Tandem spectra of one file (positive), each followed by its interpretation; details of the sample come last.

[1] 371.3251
369.263(41)
269.266(199)
268.263(999) "C17H34NO+"
149.060(43) "C9H9O2+"
Call: Best ion formula, uncertain: C21H43N2O3+. Eluted at 351 s.

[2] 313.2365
295.226(171) "C18H31O3+ loss of H2O"
277.215(109) "C18H29O2+ loss of 2 H2O"
179.142(160) "C12H19O+"
165.128(49) "C11H17O+"
151.110(43)
150.062(59)
149.060(999) "C9H9O2+"
147.117(132) "C11H15+"
133.100(70) "C10H13+"
127.112(75) "C8H15O+"
123.117(59) "C9H15+"
121.100(72) "C9H13+"
119.085(42) "C9H11+"
109.100(52) "C8H13+"
107.086(99) "C8H11+"
105.070(61) "C8H9+"
105.033(382) "C7H5O+"
95.085(65) "C7H11+"
95.049(60) "C6H7O+"
93.069(49) "C7H9+"
83.085(43) "C6H11+"
81.070(85) "C6H9+"
79.054(46) "C6H7+"
Call: Ion formula C18H33O4+; adduct and structure open. A better scan would help confirm this. Eluted at 354 s.

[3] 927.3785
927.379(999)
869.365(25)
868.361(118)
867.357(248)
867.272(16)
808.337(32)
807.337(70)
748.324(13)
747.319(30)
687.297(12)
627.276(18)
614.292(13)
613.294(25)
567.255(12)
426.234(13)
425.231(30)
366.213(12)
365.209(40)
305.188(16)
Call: Neutral losses: C2H4O2 to 867.357, C6H12O6 to 747.319. Eluted at 355 s.

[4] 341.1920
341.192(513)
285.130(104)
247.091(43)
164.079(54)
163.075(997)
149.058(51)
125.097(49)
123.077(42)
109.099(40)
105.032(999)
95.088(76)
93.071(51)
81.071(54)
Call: Neutral losses: C4H8 to 285.130. By mass alone: 93.071 C7H9+. Eluted at 355 s.

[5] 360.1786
150.062(102)
149.059(999) "C9H9O2+"
105.033(319) "C7H5O+"
Call: Best ion formula, uncertain: C20H26NO5+. Eluted at 362 s.

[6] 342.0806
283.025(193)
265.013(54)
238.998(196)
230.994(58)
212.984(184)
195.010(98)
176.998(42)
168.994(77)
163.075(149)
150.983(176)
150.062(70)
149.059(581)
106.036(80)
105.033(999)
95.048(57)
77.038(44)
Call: Probably not a sample metabolite as such: calcium adduct ion, CaC17H19N2OCl+. Eluted at 362 s.

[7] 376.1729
150.062(101)
149.059(999) "C9H9O2+ (*CCOC(=O)c1ccccc1)"
105.033(219) "C7H5O+ benzoyl"
Call: Likely Triethylene glycol dibenzoate, O=C(OCCOCCOCCOC(=O)c1ccccc1)c1ccccc1 (C20H22O6, [M+NH4]+). Class: Benzene and substituted derivatives. A better scan would help confirm this. Eluted at 364 s.
Possible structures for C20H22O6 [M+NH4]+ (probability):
- Triethylene glycol dibenzoate, O=C(OCCOCCOCCOC(=O)c1ccccc1)c1ccccc1, p=90%
- something else, p=10%

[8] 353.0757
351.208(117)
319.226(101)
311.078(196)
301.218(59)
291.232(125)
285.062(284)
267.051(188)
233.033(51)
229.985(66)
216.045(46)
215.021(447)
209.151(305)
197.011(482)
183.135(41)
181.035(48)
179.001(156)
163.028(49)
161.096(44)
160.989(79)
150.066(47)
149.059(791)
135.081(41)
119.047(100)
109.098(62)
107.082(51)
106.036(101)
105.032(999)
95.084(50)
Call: Tentative formulas, best first: C11H18N2O9P+ (score 0.11, explains 76%). Eluted at 365 s.

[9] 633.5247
337.101(71)
300.259(44)
299.256(218) "C18H35O3+"
282.250(49)
281.246(307) "C18H33O2+"
279.230(40) "C18H31O2+"
263.235(152) "C18H31O+"
253.252(43) "C17H33O+"
245.225(94) "C18H29+"
165.125(42)
155.142(41) "C10H19O+"
150.062(105)
149.059(999) "C9H9O2+"
97.100(45) "C7H13+"
Call: Best ion formula, uncertain: C36H73O8+. A better scan would help confirm this. Eluted at 367 s.
Possible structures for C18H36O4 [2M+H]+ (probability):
- 9,10-Dihydroxystearic acid, CCCCCCCCC(O)C(O)CCCCCCCC(=O)O, p=30%
- 1-[(2S,5R)-5-ethyloxolan-2-yl]dodecane-1,4,5-triol, CCCCCCCC(O)C(O)CCC(O)C1CCC(CC)O1, p=3%
- something else, p=67%

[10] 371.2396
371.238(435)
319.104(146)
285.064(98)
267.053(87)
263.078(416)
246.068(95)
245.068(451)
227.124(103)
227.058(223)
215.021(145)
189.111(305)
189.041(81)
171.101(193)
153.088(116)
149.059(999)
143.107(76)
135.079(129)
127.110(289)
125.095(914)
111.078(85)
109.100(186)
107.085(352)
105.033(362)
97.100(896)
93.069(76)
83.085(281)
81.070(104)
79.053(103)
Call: By mass alone: 97.100 C7H13+, 83.085 C6H11+. Eluted at 370 s.

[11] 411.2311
411.232(999) "C20H36NaO7+ precursor"
215.022(54)
149.060(66)
133.062(51) "C7H10NaO+"
121.099(38)
107.083(52)
105.033(77) "C7H5O+"
95.085(40) "C7H11+"
Call: Best ion formula, uncertain: C20H36NaO7+. Eluted at 371 s.

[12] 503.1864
361.271(70)
282.081(45)
193.085(42) "C11H13O3+"
150.062(106)
149.058(999) "C9H9O2+"
105.032(124) "C7H5O+"
Call: Ion C26H31O10+, likely [M+H]+ of C26H30O10; structure open. A better scan would help confirm this. Eluted at 372 s.
Possible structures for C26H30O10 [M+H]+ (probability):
- O=C(CCC(=O)OCCOCCOC(=O)c1ccccc1)OCCOCCOC(=O)c1ccccc1 (in silico), p=18%
- something else, p=82%

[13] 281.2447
215.020(156)
197.008(98)
184.072(100)
161.129(149)
149.131(204) "C11H17+"
147.115(314)
137.132(188) "C10H17+"
135.114(143)
133.100(539) "C10H13+"
124.997(104)
123.115(244)
121.100(202)
119.085(301) "C9H11+"
111.118(118) "C8H15+"
111.079(106)
109.100(568) "C8H13+"
107.084(393) "C8H11+"
105.068(169)
105.031(102)
97.100(252) "C7H13+"
95.084(999) "C7H11+"
93.069(307) "C7H9+"
91.052(198)
83.086(187) "C6H11+"
81.068(802) "C6H9+"
79.054(258) "C6H7+"
71.085(98) "C5H11+"
69.069(176) "C5H9+"
Call: Best ion formula, uncertain: C18H33O2+. A better scan would help confirm this. Eluted at 373 s.

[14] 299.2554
245.227(117) "C18H29+ loss of 3 H2O"
215.020(158)
197.009(113)
155.140(254)
151.112(107) "C10H15O+"
149.132(110) "C11H17+"
147.114(261)
141.125(386)
137.131(108)
135.118(281) "C10H15+"
133.100(238) "C10H13+"
123.116(244) "C9H15+"
121.100(221) "C9H13+"
119.085(150) "C9H11+"
109.100(423) "C8H13+"
107.084(266) "C8H11+"
105.068(149) "C8H9+"
97.099(187)
95.085(999) "C7H11+"
93.069(187) "C7H9+"
91.053(183) "C7H7+"
85.102(162) "C6H13+"
83.084(231) "C6H11+"
81.069(751) "C6H9+"
79.053(196) "C6H7+"
71.086(142) "C5H11+"
69.071(114) "C5H9+"
67.054(105) "C5H7+"
Call: Ion C18H35O3+, likely [M+H]+ of C18H34O3; structure open. Class: Fatty Acyls. A better scan would help confirm this. Eluted at 373 s.
Possible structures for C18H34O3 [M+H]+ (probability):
- 9-Oxooctadecanoic acid, CCCCCCCCCC(=O)CCCCCCCC(=O)O, p=30%
- 10-Oxooctadecanoic acid, CCCCCCCCC(=O)CCCCCCCCC(=O)O, p=4%
- FA 18:1+1O, CCCCCCCCC1OC1CCCCCCCC(=O)O, p=4%
- something else, p=62%

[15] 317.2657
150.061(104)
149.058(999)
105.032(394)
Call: Ion formula C18H37O4+; adduct and structure open. A better scan would help confirm this. Much of the strong signal is not assigned to this ion. Eluted at 375 s.

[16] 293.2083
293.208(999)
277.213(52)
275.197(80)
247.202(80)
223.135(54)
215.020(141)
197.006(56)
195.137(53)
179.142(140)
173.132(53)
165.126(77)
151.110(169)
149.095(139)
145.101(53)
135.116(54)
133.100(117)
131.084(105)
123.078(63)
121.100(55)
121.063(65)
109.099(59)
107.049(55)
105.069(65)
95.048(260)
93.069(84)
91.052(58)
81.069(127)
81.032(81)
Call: Neutral losses: H2O to 275.197, CH2O2 to 247.202. Eluted at 375 s.

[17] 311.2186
293.209(130) "C18H29O3+ loss of H2O"
149.058(999) "C9H9O2+"
107.082(40)
105.032(462) "C7H5O+"
Call: Ion formula C18H31O4+; adduct and structure open. A better scan would help confirm this. Eluted at 379 s.

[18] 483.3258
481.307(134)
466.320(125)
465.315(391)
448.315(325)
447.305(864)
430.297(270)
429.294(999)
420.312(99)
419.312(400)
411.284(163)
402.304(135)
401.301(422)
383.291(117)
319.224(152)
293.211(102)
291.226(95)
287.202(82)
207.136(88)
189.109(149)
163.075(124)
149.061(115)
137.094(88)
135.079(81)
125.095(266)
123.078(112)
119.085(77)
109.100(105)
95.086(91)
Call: Neutral losses: H2O to 465.315, 2 H2O to 447.305, 3 H2O to 429.294, CH2O2 + H2O to 419.312. Tentative formulas, best first: C26H47N2O4S+ (score 0.49, explains 96%). Eluted at 380 s.

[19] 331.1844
331.185(52)
163.073(140) "C8H12NaO2+"
150.062(128)
149.058(999) "C7H10NaO2+"
119.047(105) "C6H8NaO+"
105.032(306) "C5H6NaO+"
Call: Best ion formula, uncertain: C18H28NaO4+. A better scan would help confirm this. Eluted at 385 s.
Possible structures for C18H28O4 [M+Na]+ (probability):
- 2-(2-heptoxyethoxy)ethyl benzoate, CCCCCCCOCCOCCOC(=O)c1ccccc1, p=31%
- something else, p=69%

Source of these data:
Organism: Homo sapiens
Instrument: maXis
Preparation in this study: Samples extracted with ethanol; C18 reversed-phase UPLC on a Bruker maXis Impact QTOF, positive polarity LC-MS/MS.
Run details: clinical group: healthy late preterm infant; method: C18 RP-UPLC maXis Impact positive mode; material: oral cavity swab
